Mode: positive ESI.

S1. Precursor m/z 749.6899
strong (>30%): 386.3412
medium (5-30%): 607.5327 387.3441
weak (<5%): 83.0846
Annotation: Likely formula C24H45NO ([2M+Na]+, ion C48H90N2NaO2+). This ion alone may not settle the call. Estimated probability 0.78. Eluted at 1067 s.
Assigned peaks: 607.5327: C39H70NNaO2+•

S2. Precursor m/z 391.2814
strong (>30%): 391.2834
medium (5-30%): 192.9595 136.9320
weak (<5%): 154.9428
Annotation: Ion formula probably C22H40NaO4+. Eluted at 910 s.

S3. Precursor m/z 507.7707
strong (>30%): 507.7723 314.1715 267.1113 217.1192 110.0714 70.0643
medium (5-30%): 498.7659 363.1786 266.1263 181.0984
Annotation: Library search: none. No confident formula. Low-mass fragments fit 110.0714 C5H8N3+. Often a marker: 110.0714 (histidine immonium); isomers are possible. Eluted at 237 s.

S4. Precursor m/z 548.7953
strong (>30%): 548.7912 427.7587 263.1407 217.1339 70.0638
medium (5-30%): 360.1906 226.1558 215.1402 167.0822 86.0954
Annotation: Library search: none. No confident formula. Low-mass fragments fit 167.0822 C8H11N2O2+. Eluted at 418 s.

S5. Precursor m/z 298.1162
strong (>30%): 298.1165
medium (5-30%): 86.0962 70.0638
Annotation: The ion is C14H17N3NaO3+. This ion alone may not settle the call. Eluted at 91 s.

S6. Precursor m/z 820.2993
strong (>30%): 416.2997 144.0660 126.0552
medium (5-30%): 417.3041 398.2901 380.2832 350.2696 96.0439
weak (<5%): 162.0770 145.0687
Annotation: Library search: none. No confident formula. Low-mass fragments fit 144.0660 C6H10NO3+, 126.0552 C6H8NO2+. Eluted at 535 s.

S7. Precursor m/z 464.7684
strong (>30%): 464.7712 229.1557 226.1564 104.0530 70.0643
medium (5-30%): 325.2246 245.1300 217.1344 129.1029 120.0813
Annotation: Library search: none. No confident formula. Low-mass fragments fit 129.1029 C6H13N2O+. Eluted at 357 s.

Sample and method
Sample origin: Burkholderia
Acquired on: impact
Sample metadata: time: 24 h; strain: Burkholderia thailandensis E264; extract: solid-phase extraction; medium: LB
Title: Burkholderia trimethoprim LB
